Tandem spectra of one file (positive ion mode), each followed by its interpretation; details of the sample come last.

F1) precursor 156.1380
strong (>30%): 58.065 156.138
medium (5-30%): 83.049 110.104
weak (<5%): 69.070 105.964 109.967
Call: [M+H]+ of C9H17NO; probably Triacetonamine, CC1(C)CC(=O)CC(C)(C)N1 or a near isomer. Confidence 0.72. Eluted at 0.4 min.
Possible structures for C9H17NO [M+H]+ (probability): 46% Triacetonamine, CC1(C)CC(=O)CC(C)(C)N1; 54% other
Peak formulas, by exact mass: 58.065: C3H8N+ (C6H10O lost); 69.070: C5H9+ (C4H9NO lost); 83.049: C5H7O+ (C4H11N lost); 156.138: C9H18NO+ precursor

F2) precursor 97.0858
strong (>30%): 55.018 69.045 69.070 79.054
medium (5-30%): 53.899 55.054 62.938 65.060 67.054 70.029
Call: Neutral losses: CH4O to 65.060. No formula scored well. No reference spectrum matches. Eluted at 1.0 min.

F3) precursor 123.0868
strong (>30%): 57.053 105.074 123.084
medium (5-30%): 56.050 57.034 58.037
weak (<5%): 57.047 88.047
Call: No formula scored well. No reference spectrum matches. Eluted at 1.4 min.

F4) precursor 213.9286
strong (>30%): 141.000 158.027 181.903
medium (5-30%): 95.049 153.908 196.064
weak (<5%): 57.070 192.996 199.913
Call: Neutral losses: CH4O to 181.903. No formula scored well. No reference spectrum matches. Eluted at 1.7 min.

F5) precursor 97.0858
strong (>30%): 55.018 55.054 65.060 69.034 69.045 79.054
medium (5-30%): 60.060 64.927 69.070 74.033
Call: Neutral losses: CH4O to 65.060. No formula scored well. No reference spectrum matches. Eluted at 1.8 min.

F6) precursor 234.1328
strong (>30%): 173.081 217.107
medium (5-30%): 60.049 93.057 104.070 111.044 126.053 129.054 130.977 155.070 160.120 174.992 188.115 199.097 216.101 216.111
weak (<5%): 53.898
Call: Best ion formula, uncertain: C10H20NO5+. Confidence 0.78. Eluted at 2.3 min.
Peak formulas, by exact mass: 111.044: C6H7O2+; 129.054: C6H9O3+; 155.070: C8H11O3+ (C2H9NO2 lost); 173.081: C8H13O4+ (C2H7NO lost); 199.097: C10H15O4+ (H2O + NH3 lost); 217.107: C10H17O5+ (NH3 lost)

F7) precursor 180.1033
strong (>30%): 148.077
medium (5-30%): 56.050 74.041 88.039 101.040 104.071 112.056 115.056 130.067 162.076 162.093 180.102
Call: Neutral losses: H2O to 162.093, CH4O to 148.077. Small ions: 104.071 C4H10NO2+, 88.039 C3H6NO2+, 56.050 C3H6N+. No formula scored well. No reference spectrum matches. Eluted at 2.3 min.

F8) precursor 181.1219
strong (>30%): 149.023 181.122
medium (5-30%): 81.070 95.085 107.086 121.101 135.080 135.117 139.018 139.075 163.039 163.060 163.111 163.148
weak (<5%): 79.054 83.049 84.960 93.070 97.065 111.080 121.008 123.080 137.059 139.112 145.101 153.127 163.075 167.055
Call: Composition C11H17O2+; not identified further. Eluted at 4.4 min.

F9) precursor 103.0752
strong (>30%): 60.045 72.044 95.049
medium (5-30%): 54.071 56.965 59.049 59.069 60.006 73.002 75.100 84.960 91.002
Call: C5H11O2+; most likely C5H10O2 as [M+H]+. No structure assigned. Eluted at 4.7 min.

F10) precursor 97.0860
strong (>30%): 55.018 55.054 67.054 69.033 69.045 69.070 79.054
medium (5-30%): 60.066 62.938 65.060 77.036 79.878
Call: Neutral losses: CH4O to 65.060. No formula scored well. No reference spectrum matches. Eluted at 7.0 min.

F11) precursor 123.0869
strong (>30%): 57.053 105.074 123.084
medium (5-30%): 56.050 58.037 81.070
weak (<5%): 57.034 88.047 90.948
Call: No formula scored well. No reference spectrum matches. Eluted at 7.1 min.

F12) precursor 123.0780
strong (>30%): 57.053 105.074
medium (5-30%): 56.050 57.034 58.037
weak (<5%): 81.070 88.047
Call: Small ions: 57.034 C3H5O+, 56.050 C3H6N+. No formula scored well. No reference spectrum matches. Eluted at 8.8 min.

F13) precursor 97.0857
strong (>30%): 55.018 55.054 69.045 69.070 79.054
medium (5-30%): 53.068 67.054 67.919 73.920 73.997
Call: No formula scored well. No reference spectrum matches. Eluted at 8.9 min.

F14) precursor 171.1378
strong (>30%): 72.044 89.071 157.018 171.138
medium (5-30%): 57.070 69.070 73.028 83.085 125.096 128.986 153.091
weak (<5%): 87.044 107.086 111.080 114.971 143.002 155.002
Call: C10H19O2+; most likely C10H18O2 as [M+H]+. No structure assigned. Eluted at 10.1 min.

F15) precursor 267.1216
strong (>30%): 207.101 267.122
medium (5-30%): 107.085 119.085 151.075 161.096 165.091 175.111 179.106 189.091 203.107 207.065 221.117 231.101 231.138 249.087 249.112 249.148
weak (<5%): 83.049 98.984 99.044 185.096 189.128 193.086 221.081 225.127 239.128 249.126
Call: Best ion formula, uncertain: C14H19O5+. A better scan would help confirm this. Confidence 0.79. Eluted at 13.1 min.
Peak formulas, by exact mass: 83.049: C5H7O+; 99.044: C5H7O2+; 107.085: C8H11+; 119.085: C9H11+; 151.075: C9H11O2+; 161.096: C11H13O+; 165.091: C10H13O2+; 175.111: C12H15O+ (C2H4O4 lost); 179.106: C11H15O2+ (C3H4O3 lost); 185.096: C13H13O+ (CH6O4 lost); 189.091: C12H13O2+ (C2H6O3 lost); 189.128: C13H17O+ (CH2O4 lost); 193.086: C11H13O3+ (C3H6O2 lost); 203.107: C13H15O2+ (CH2O2 + H2O lost); 207.065: C11H11O4+ (C3H8O lost); 207.101: C12H15O3+ (C2H4O2 lost); 221.081: C12H13O4+ (C2H6O lost); 221.117: C13H17O3+ (CH2O2 lost); 231.101: C14H15O3+ (2 H2O lost); 239.128: C13H19O4+ (CO lost); 249.112: C14H17O4+ (H2O lost); 267.122: C14H19O5+ precursor

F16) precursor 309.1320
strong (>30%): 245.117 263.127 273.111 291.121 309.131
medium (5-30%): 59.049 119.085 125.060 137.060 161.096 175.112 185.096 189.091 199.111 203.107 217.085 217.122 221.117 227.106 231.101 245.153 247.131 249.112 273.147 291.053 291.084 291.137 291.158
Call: Neutral losses: H2O to 291.121, 2 H2O to 273.111, CH2O2 to 263.127, CH2O2 + H2O to 245.117. Small ions: 125.060 C7H9O2+, 119.085 C9H11+, 59.049 C3H7O+. No formula scored well. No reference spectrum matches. Eluted at 13.2 min.

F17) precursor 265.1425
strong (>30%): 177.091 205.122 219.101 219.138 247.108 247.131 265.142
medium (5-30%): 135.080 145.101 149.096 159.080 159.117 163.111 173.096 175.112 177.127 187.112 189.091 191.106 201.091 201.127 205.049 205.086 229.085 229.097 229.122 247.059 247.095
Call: C15H21O4+; most likely C15H20O4 as [M+H]+. No structure assigned. Confidence 0.84. Eluted at 13.3 min.
Peak formulas, by exact mass: 135.080: C9H11O+; 145.101: C11H13+; 149.096: C10H13O+; 159.080: C11H11O+; 159.117: C12H15+; 163.111: C11H15O+; 173.096: C12H13O+ (C3H8O3 lost); 175.112: C12H15O+ (C3H6O3 lost); 177.091: C11H13O2+ (C4H8O2 lost); 177.127: C12H17O+ (C3H4O3 lost); 187.112: C13H15O+ (C2H6O3 lost); 189.091: C12H13O2+ (C3H8O2 lost); 191.106: C12H15O2+ (C3H6O2 lost); 201.091: C13H13O2+ (C2H8O2 lost); 201.127: C14H17O+ (CH2O2 + H2O lost); 205.086: C12H13O3+ (C3H8O lost); 205.122: C13H17O2+ (C2H4O2 lost); 219.101: C13H15O3+ (C2H6O lost); 219.138: C14H19O2+ (CH2O2 lost); 229.122: C15H17O2+ (2 H2O lost); 265.142: C15H21O4+ precursor

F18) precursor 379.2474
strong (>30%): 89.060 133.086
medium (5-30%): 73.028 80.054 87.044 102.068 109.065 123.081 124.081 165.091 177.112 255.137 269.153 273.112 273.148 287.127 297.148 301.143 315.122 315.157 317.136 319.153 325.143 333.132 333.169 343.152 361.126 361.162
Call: Best ion formula, uncertain: C22H35O5+. Eluted at 13.6 min.

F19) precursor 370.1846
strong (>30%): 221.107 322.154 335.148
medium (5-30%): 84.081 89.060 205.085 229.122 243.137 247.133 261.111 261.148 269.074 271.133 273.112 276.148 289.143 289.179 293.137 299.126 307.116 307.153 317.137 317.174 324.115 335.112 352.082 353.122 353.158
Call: Neutral losses: NH3 to 353.158, H2O + NH3 to 335.148. Small ions: 89.060 C4H9O2+, 84.081 C5H10N+. No formula scored well. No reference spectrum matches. Eluted at 13.7 min.

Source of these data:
Acquired on: Q Exactive HF
Method: LC-HRMS Q Exactive HF, positive mode
Extract: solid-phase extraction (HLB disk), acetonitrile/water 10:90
Material: river surface water
Setting: river, Luxembourg monitoring
Title: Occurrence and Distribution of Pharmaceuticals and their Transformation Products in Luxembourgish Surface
